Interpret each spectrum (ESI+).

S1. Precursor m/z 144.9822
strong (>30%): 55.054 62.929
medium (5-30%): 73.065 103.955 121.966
Reads as inorganic or metal-containing ion. A better scan would help confirm this. Retention time: 592 s.

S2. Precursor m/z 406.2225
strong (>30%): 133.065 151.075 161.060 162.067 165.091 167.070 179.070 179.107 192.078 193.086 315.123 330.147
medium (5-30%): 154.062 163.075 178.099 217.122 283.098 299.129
Tentatively C=CCc1cc(OC)c(OC(C)C(O)c2ccc(OC)c(OC)c2)c(OC)c1 or a related isomer (C22H28O6, [M+NH4]+). Retention time: 592 s.
Annotated peaks: m/z 133.065 C9H9O+; m/z 151.075 C9H11O2+; m/z 154.062 C8H10O3+•; m/z 161.060 C10H9O2+; m/z 162.067 C10H10O2+•; m/z 163.075 C10H11O2+; m/z 165.091 C10H13O2+; m/z 167.070 C9H11O3+; m/z 178.099 C11H14O2+•; m/z 179.070 C10H11O3+; m/z 179.107 C11H15O2+; m/z 192.078 C11H12O3+•; m/z 193.086 C11H13O3+; m/z 217.122 C14H17O2+; m/z 330.147 C19H22O5+•

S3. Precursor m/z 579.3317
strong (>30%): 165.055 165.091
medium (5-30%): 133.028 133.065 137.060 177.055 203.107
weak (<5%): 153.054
Candidate ion formulas, none certain: C35H47O7+ 0.84. If C35H47O7+: fragment formulas: 203.107 C13H15O2+, 177.055 C10H9O3+, 165.091 C10H13O2+, 165.055 C9H9O3+, 153.054 C8H9O3+, 137.060 C8H9O2+, 133.065 C9H9O+, 133.028 C8H5O2+. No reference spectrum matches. Retention time: 586 s.

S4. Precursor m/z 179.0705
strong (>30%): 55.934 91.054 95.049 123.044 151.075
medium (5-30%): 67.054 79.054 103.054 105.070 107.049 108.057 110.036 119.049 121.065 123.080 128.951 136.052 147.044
Ion formula C10H11O3+; adduct and structure open. Retention time: 577 s.
Annotated peaks: m/z 67.054 C5H7+; m/z 79.054 C6H7+; m/z 91.054 C7H7+ (C3H4O3 lost); m/z 95.049 C6H7O+ (C4H4O2 lost); m/z 103.054 C8H7+ (C2H4O3 lost); m/z 105.070 C8H9+ (C2H2O3 lost); m/z 107.049 C7H7O+ (C3H4O2 lost); m/z 108.057 C7H8O+•; m/z 110.036 C6H6O2+•; m/z 119.049 C8H7O+ (C2H4O2 lost); m/z 121.065 C8H9O+ (C2H2O2 lost); m/z 123.044 C7H7O2+ (C3H4O lost); m/z 123.080 C8H11O+ (C2O2 lost); m/z 136.052 C8H8O2+•; m/z 147.044 C9H7O2+ (CH4O lost); m/z 151.075 C9H11O2+ (CO lost)

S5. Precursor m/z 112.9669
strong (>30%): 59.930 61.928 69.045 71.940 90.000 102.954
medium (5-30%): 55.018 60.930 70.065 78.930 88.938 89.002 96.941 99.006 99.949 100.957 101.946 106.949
Reads as inorganic or metal-containing ion. Retention time: 586 s.

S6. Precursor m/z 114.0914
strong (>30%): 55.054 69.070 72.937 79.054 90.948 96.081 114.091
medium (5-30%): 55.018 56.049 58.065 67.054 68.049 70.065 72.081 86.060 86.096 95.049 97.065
Ion C6H12NO+, likely [M+H]+ of C6H11NO; structure open. Retention time: 570 s.
Structure candidates, most likely first: 12% Caprolactam, OC1=NCCCCC1 as [M+H]+; 4% Aminocaproic acid, NCCCCCC(=O)O as [M+H-H2O]+; 4% Leucine, CC(C)CC(N)C(=O)O as [M+H-H2O]+; 3% 3-iminohexan-2-one, CCCC(=N)C(C)=O as [M+H]+; 77% none of these
Annotated peaks: m/z 55.018 C3H3O+ (C3H9N lost); m/z 55.054 C4H7+ (C2H5NO lost); m/z 56.049 C3H6N+ (C3H6O lost); m/z 58.065 C3H8N+ (C3H4O lost); m/z 67.054 C5H7+ (CH5NO lost); m/z 68.049 C4H6N+ (C2H6O lost); m/z 69.070 C5H9+ (CH3NO lost); m/z 70.065 C4H8N+ (C2H4O lost); m/z 72.081 C4H10N+ (C2H2O lost); m/z 79.054 C6H7+ (H2O + NH3 lost); m/z 86.060 C4H8NO+ (C2H4 lost); m/z 86.096 C5H12N+ (CO lost); m/z 96.081 C6H10N+ (H2O lost); m/z 97.065 C6H9O+ (NH3 lost); m/z 114.091 precursor

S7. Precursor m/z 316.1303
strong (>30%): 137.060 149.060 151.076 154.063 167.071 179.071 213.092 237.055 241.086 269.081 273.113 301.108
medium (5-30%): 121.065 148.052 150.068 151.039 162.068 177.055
Likely calcium adduct ion: CaC12H24N2O5+. Retention time: 574 s.

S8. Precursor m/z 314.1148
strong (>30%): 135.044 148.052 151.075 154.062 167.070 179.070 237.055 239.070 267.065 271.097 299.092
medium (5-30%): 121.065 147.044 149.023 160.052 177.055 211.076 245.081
Candidate ion formulas, none certain: C14H21NO5P+ 0.60. If right, neutral C14H20NO5P, [M+H]+. If C14H21NO5P+: fragment formulas: 211.076 C14H11O2+, 154.062 C4H13NO3P+, 151.075 C9H11O2+, 147.044 C9H7O2+, 135.044 C8H7O2+, 121.065 C8H9O+. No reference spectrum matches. Retention time: 578 s.

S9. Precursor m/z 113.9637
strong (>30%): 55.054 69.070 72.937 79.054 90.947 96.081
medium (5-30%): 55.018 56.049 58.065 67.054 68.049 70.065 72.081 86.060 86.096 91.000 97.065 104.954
Formula: undetermined. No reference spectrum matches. Retention time: 579 s.

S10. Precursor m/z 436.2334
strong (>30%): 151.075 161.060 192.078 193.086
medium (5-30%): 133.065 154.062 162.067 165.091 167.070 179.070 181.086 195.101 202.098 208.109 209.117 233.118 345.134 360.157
Tentatively C=CCc1cc(OC)c(OC(C)C(O)c2cc(OC)c(OC)c(OC)c2)c(OC)c1 or a related isomer (C23H30O7, [M+NH4]+). Retention time: 580 s.
Annotated peaks: m/z 133.065 C9H9O+; m/z 151.075 C9H11O2+; m/z 154.062 C8H10O3+•; m/z 161.060 C10H9O2+; m/z 162.067 C10H10O2+•; m/z 165.091 C10H13O2+; m/z 167.070 C9H11O3+; m/z 179.070 C10H11O3+; m/z 181.086 C10H13O3+; m/z 192.078 C11H12O3+•; m/z 193.086 C11H13O3+; m/z 195.101 C11H15O3+; m/z 208.109 C12H16O3+•; m/z 209.117 C12H17O3+; m/z 360.157 C20H24O6+•

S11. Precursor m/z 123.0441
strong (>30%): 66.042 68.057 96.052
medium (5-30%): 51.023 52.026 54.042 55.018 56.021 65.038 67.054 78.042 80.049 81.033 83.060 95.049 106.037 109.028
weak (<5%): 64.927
Ion C7H7O2+, likely [M+H]+ of C7H6O2; structure open. Much of the strong signal is not assigned to this ion. Retention time: 572 s.

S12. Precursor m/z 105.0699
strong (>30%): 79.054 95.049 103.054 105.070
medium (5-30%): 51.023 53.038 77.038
Ion formula C8H9+; adduct and structure open. Retention time: 587 s.

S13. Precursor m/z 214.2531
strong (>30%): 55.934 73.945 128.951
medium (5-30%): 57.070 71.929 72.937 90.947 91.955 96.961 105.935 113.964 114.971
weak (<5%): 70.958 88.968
Reads as inorganic or metal-containing ion. Retention time: 572 s.

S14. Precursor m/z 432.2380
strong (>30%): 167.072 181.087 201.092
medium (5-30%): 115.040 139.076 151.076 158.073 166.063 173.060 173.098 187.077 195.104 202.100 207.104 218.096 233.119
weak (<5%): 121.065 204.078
Tentative composition C24H34NO6+. This ion alone may not settle the call. Retention time: 589 s.

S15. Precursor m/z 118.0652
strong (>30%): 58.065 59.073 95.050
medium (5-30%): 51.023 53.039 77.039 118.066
Ion formula C8H8N+; adduct and structure open. Much of the strong signal is not assigned to this ion. Retention time: 571 s.

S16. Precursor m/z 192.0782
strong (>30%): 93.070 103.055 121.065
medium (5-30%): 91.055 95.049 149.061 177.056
Fragments with one fitting formula: 103.055 C8H7+, 95.049 C6H7O+, 93.070 C7H9+, 91.055 C7H7+. Often a marker: 91.055 (benzyl or tropylium); isomers are possible. Formula: undetermined. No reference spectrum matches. Retention time: 590 s.

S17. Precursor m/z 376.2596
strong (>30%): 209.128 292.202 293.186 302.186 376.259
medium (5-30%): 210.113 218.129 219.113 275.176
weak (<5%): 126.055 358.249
Tentatively CC(C)(C)C(=O)Nc1cc(NC(=O)C(C)(C)C)cc(NC(=O)C(C)(C)C)c1 (C21H33N3O3, [M+H]+). Likely class: Benzene and substituted derivatives. Retention time: 579 s.
Structure candidates for C21H33N3O3 [M+H]+, most likely first: 69% CC(C)(C)C(=O)Nc1cc(NC(=O)C(C)(C)C)cc(NC(=O)C(C)(C)C)c1; 31% none of these
Annotated peaks: m/z 126.055 C6H8NO2+; m/z 209.128 C11H17N2O2+; m/z 210.113 C11H16NO3+; m/z 218.129 C12H16N3O+; m/z 219.113 C12H15N2O2+; m/z 275.176 C16H23N2O2+; m/z 292.202 C16H26N3O2+ (C5H8O lost); m/z 293.186 C16H25N2O3+ (C5H9N lost); m/z 302.186 C17H24N3O2+ (C4H10O lost); m/z 358.249 C21H32N3O2+ (H2O lost); m/z 376.259 precursor

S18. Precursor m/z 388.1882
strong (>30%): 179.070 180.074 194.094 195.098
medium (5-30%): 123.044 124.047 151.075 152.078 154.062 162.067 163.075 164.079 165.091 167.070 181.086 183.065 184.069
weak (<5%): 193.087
Fragments with one fitting formula: 151.075 C9H11O2+, 123.044 C7H7O2+. Formula: undetermined. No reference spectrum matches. Retention time: 592 s.

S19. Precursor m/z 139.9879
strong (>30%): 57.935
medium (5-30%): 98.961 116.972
Reads as inorganic or metal-containing ion. Retention time: 573 s.

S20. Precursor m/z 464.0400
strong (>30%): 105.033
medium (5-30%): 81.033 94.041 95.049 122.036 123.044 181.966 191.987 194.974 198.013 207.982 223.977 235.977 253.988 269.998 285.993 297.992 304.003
Fragments with one fitting formula: 123.044 C7H7O2+, 95.049 C6H7O+, 81.033 C5H5O+. Candidate ion formulas, none certain: C18H14N3O10S+ 0.10. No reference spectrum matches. Retention time: 572 s.

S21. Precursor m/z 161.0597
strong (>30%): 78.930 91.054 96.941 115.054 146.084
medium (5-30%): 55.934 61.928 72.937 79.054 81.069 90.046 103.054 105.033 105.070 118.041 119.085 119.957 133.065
Ion formula C10H9O2+; adduct and structure open. Much of the strong signal is not assigned to this ion. Retention time: 575 s.

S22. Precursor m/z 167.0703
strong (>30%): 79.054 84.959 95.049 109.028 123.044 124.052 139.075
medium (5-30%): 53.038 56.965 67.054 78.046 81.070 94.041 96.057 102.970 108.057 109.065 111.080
Ion C9H11O3+, likely [M+H]+ of C9H10O3; structure open. Retention time: 575 s.
Structure candidates for C9H10O3 [M+H]+, most likely first: 11% 3,4-Dimethoxybenzaldehyde, COc1ccc(C=O)cc1OC; 7% 2,4-Dimethoxybenzaldehyde, COc1ccc(C=O)c(OC)c1; 82% none of these
Annotated peaks: m/z 53.038 C4H5+; m/z 67.054 C5H7+; m/z 78.046 C6H6+•; m/z 79.054 C6H7+ (C3H4O3 lost); m/z 81.070 C6H9+ (C3H2O3 lost); m/z 94.041 C6H6O+•; m/z 95.049 C6H7O+ (C3H4O2 lost); m/z 108.057 C7H8O+•; m/z 109.028 C6H5O2+ (C3H6O lost); m/z 109.065 C7H9O+ (C2H2O2 lost); m/z 111.080 C7H11O+ (C2O2 lost); m/z 123.044 C7H7O2+ (C2H4O lost); m/z 124.052 C7H8O2+•; m/z 139.075 C8H11O2+ (CO lost)

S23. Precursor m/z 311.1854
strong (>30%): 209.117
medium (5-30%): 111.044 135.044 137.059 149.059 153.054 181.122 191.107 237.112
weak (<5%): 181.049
Ion C17H27O5+, likely [M+H]+ of C17H26O5; structure open. Retention time: 578 s.
Annotated peaks: m/z 111.044 C6H7O2+; m/z 135.044 C8H7O2+; m/z 137.059 C8H9O2+; m/z 149.059 C9H9O2+; m/z 153.054 C8H9O3+; m/z 181.049 C9H9O4+; m/z 181.122 C11H17O2+; m/z 191.107 C12H15O2+; m/z 209.117 C12H17O3+; m/z 237.112 C13H17O4+ (C4H10O lost)

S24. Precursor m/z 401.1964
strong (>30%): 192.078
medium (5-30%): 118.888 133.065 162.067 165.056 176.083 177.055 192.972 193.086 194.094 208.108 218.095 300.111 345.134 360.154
Tentative composition C23H29O6+. A better scan would help confirm this. Retention time: 580 s.
Annotated peaks: m/z 133.065 C9H9O+; m/z 162.067 C10H10O2+•; m/z 177.055 C10H9O3+; m/z 192.078 C11H12O3+•; m/z 193.086 C11H13O3+; m/z 194.094 C11H14O3+•

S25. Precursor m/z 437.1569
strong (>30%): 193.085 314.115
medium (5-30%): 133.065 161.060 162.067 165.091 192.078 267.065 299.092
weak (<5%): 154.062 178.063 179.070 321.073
Fragments with one fitting formula: 165.091 C10H13O2+. Formula: undetermined. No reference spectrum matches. Retention time: 578 s.

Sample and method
Organism: Piper
MS platform: Orbitrap ID-X
Preparation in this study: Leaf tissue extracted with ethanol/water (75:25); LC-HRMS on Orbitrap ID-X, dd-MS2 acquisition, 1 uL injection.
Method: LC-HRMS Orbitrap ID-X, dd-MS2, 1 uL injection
Extract: ethanol/water 75:25
Material: leaf
Dataset: Piper Plants LC-HRMS Screening
Keywords: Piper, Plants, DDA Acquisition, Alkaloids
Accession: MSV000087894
